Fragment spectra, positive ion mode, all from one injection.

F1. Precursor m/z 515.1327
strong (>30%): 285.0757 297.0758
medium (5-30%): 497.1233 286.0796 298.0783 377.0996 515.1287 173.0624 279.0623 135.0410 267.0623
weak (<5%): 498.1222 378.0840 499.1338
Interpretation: Neutral losses: H2O to 497.1233. Ranked ion formulas (unconfirmed): C21H27N2O11S+ (89% of fragment height). It comes off at 19.9 min.

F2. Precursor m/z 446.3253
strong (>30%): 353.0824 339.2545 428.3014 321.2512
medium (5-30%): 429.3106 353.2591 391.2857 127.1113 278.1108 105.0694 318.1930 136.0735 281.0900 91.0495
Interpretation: Best ion formula, uncertain: C27H44NO4+. This ion alone may not settle the call. Some main peaks are unassigned, so the spectrum may be mixed. It comes off at 19.5 min.

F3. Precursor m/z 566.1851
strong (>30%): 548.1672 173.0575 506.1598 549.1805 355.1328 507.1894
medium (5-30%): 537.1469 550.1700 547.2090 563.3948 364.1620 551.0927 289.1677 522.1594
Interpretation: Neutral losses: C2H4O2 to 506.1598. It comes off at 19.3 min.

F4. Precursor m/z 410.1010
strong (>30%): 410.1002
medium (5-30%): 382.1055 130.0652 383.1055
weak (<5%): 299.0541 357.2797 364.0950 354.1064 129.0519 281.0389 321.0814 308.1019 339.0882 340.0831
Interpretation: Neutral losses: CO to 382.1055, CH2O2 to 364.0950. By mass alone: 130.0652 C9H8N+. Often a marker: 130.0652 (indole methylene); isomers are possible. It comes off at 20.1 min.

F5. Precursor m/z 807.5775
strong (>30%): 415.2767 [C24H40NaO4+] 416.2841
medium (5-30%): 419.1138 417.2833 433.2863 483.2642 [C27H40NaO6+]
weak (<5%): 456.2986 326.1525 485.3115 [C26H45O8+] 758.2504 434.2806 388.0551 410.2363 348.1601
Interpretation: Best ion formula, uncertain: C48H80NaO8+. It comes off at 20.0 min.

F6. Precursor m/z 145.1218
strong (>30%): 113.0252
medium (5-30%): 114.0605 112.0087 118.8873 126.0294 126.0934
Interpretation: C8H17O2+; most likely C8H16O2 as [M+H]+. No structure assigned. Some main peaks are unassigned, so the spectrum may be mixed. It comes off at 20.0 min.

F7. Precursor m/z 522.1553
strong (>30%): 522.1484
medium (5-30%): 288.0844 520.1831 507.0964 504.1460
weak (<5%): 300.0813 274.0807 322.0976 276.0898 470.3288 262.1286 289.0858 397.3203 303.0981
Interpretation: Neutral losses: H2O to 504.1460. It comes off at 19.2 min.

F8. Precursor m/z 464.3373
strong (>30%): 428.3154 [C27H42NO3+ (loss of 2 H2O)]
medium (5-30%): 339.2654 [C24H35O+] 429.3159 321.2544 [C24H33+] 446.3241 [C27H44NO4+ (loss of H2O)]
weak (<5%): 430.3149 340.2698 119.0829 105.0689 322.2515 109.0973 292.1902
Interpretation: Likely CC(CCC(=O)NCCC(=O)O)C1CCC2C3CCC4CC(O)CCC4(C)C3CC(O)C12C or a close isomer (C27H45NO5, [M+H]+). Likely class: Steroids and steroid derivatives. It comes off at 19.5 min.

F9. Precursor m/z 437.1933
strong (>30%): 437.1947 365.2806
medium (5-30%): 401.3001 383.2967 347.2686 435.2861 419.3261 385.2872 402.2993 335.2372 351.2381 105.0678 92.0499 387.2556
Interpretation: Best ion formula, uncertain: C24H30NaO6+. This ion alone may not settle the call. It comes off at 19.4 min.

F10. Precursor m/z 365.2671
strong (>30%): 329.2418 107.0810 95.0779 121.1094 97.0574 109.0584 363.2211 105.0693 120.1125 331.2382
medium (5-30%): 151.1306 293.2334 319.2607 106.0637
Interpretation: Neutral losses: 2 H2O to 329.2418, CH2O2 to 319.2607. By mass alone: 120.1125 C4H14N3O+. It comes off at 19.7 min.

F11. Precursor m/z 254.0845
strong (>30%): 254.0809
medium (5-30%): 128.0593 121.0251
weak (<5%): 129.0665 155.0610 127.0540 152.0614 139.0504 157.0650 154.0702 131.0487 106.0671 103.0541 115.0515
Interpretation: By mass alone: 103.0541 C8H7+. It comes off at 20.2 min.

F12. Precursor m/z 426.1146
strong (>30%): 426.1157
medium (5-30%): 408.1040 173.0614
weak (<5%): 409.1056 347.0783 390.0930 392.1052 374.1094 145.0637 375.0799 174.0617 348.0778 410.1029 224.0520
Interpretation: Neutral losses: H2O to 408.1040, 2 H2O to 390.0930. It comes off at 18.8 min.

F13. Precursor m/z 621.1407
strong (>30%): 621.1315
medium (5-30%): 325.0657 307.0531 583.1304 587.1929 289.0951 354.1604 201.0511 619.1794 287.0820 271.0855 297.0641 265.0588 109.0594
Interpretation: Ranked ion formulas (unconfirmed): C23H29N2O18+ (74% of fragment height). It comes off at 19.3 min.

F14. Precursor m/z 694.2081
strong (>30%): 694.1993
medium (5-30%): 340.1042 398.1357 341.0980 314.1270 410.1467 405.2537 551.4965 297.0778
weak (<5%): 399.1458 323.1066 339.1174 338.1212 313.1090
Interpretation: Ranked ion formulas (unconfirmed): C42H32NO9+ (86% of fragment height). It comes off at 19.6 min.

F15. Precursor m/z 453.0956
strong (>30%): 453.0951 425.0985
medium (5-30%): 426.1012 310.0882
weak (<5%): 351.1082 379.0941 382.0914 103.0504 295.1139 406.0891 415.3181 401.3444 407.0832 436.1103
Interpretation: Neutral losses: CO to 425.0985, C2H2O3 to 379.0941. It comes off at 19.8 min.

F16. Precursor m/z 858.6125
strong (>30%): 440.1600 393.3098 [C28H41O+] 438.3117 [C32H40N+] 367.2472 [C21H35O5+] 439.3229 368.2573 [C24H34NO2+] 404.2985 [C21H42NO6+]
medium (5-30%): 290.2447 [C19H32NO+] 397.3030 440.3010 [C24H42NO6+] 386.2865 392.2678 403.2639 266.0869 [C9H16NO8+]
Interpretation: C50H84NO10+; most likely C25H40O5 as [2M+NH4]+. No structure assigned. Likely class: Steroids and steroid derivatives. This ion alone may not settle the call. It comes off at 18.7 min.

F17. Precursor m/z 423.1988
strong (>30%): 280.1406 408.1056
medium (5-30%): 347.0735 173.0649 [C5H9N4O3+] 281.1479 [C14H21N2O4+] 392.1098 308.1381 [C18H18N3O2+] 252.0461 366.1057 353.2437 335.2371 374.0951 323.0787 [C16H11N4O4+] 365.0701
Interpretation: Best ion formula, uncertain: C23H27N4O4+. A better scan would help confirm this. It comes off at 18.9 min.
Candidates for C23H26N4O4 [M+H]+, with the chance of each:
CCC(C)C(NC(=O)c1cc2c(cn1)[nH]c1ccccc12)C(=O)N1CCCC1C(=O)O (0.08)
CC(C)CC(NC(=O)c1cc2c(cn1)[nH]c1ccccc12)C(=O)N1CCCC1C(=O)O (0.07)
other (0.85)

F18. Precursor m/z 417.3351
strong (>30%): 417.3306 [C27H45O3+ precursor] 381.3102 [C27H41O+ (loss of 2 H2O)] 363.2963
medium (5-30%): 353.3154 [C26H41+ (loss of CH2O2 + H2O)] 382.3241 399.3094 364.2997 354.3314 302.1010 400.3340 341.2868 338.2986 389.3410 [C26H45O2+ (loss of CO)] 105.0718
Interpretation: Best ion formula, uncertain: C27H45O3+. It comes off at 19.3 min.

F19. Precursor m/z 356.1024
strong (>30%): 356.0997 [C21H14N3O3+ precursor] 310.0975 [C20H12N3O+ (loss of CH2O2)] 328.1035 [C20H14N3O2+ (loss of CO)]
medium (5-30%): 282.0982 281.0944 311.0883 255.0810 [C19H11O+] 283.0948 338.0918 [C21H12N3O2+ (loss of H2O)] 339.1055 329.1161
weak (<5%): 109.0934 340.2937 321.2191
Interpretation: Best ion formula, uncertain: C21H14N3O3+. It comes off at 19.0 min.

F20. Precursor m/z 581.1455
strong (>30%): 297.0710 285.0802 581.1489
medium (5-30%): 298.0802 286.0791 563.1332 [C33H23O9+ (loss of H2O)] 173.0666 201.0505 284.1372 547.4022 564.1999 567.3791 310.2119 524.1031
Interpretation: Best ion formula, uncertain: C33H25O10+. This ion alone may not settle the call. It comes off at 19.2 min.

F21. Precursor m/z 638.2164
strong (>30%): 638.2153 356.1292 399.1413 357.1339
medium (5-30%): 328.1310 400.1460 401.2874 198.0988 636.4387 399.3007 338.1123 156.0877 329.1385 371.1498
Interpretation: Ranked ion formulas (unconfirmed): C29H40N3O9S2+ (93% of fragment height). It comes off at 19.3 min.

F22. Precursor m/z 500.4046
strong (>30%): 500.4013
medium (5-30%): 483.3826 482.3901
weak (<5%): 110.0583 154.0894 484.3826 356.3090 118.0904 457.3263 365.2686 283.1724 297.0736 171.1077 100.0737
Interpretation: Neutral losses: H2O to 482.3901. It comes off at 19.3 min.

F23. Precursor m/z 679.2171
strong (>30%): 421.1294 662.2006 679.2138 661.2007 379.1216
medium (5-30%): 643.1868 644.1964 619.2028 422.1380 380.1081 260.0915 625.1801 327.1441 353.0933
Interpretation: Neutral losses: H2O to 661.2007, 3 H2O to 625.1801. It comes off at 19.3 min.

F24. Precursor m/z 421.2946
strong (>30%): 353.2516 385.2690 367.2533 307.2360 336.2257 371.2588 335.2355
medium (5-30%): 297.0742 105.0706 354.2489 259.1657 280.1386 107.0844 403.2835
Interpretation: Best ion formula, uncertain: C25H41O5+. Some main peaks are unassigned, so the spectrum may be mixed. It comes off at 18.9 min.

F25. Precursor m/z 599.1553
strong (>30%): 285.0742 [C16H13O5+] 297.0751 [C17H13O5+] 581.1428 [C33H25O10+ (loss of H2O)]
medium (5-30%): 563.1339 [C33H23O9+ (loss of 2 H2O)] 582.1461 286.0781 298.0814 279.0609 [C17H11O4+] 564.1371
weak (<5%): 173.0621 299.0847 267.0678 201.0564 583.1447
Interpretation: C33H27O11+; most likely C33H26O11 as [M+H]+. No structure assigned. It comes off at 19.2 min.
Candidates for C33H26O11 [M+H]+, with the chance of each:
Cc1cc(=O)c2c(Cc3cc(O)c(Cc4c(O)cc(Cc5cccc6c5C(=O)CC(C)(O)O6)oc4=O)c(=O)o3)cccc2o1 (0.18)
other (0.82)

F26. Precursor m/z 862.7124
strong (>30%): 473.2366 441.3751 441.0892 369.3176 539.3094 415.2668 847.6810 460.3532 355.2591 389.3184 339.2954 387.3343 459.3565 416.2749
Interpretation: Best ion formula, uncertain: C52H96NO8+. This ion alone may not settle the call. It comes off at 20.0 min.

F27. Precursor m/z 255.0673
strong (>30%): 255.0657 [C15H11O4+ precursor]
medium (5-30%): 152.0622 128.0596 121.0279 [C7H5O2+]
weak (<5%): 107.0479 [C7H7O+] 153.0699 [C12H9+] 115.0539 [C9H7+] 135.0458 155.0637 169.0650 [C12H9O+ (loss of C3H2O3)] 168.0513 141.0633 154.0641 136.0474
Interpretation: Best ion formula, uncertain: C15H11O4+. It comes off at 19.4 min.

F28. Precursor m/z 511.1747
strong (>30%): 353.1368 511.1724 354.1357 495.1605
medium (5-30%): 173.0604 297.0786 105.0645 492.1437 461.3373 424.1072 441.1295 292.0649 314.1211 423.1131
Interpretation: Unknown. It comes off at 19.2 min.

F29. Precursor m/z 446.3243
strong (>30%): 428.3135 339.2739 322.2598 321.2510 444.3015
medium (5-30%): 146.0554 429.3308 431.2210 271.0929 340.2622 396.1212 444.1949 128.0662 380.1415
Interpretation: Best ion formula, uncertain: C27H44NO4+. Some main peaks are unassigned, so the spectrum may be mixed. It comes off at 18.9 min.

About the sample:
Organism: Bacteria (unidentified marine isolate)
MS platform: micrOTOF-Q II
Extract: ethyl acetate
Method: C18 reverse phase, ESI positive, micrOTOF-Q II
Material: bacterial culture extract
Insecticidal activity class: B
Medium: A1 liquid medium
Dataset: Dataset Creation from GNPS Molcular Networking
Tags: Marine, Bacteria
